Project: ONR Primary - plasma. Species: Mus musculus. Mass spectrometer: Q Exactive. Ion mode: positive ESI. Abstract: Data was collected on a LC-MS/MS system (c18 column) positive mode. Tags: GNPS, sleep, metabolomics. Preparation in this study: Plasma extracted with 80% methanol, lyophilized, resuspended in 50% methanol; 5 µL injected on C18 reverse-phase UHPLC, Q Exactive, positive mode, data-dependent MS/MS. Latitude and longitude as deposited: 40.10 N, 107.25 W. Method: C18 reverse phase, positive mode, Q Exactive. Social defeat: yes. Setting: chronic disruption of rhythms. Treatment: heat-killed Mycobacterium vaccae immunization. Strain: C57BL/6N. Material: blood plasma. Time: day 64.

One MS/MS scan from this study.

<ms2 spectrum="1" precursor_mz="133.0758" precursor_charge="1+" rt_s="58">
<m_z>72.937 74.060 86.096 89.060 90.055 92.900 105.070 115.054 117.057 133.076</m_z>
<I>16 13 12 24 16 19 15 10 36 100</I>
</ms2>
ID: Small ions: 105.070 C8H9+. No confident formula. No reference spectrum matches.
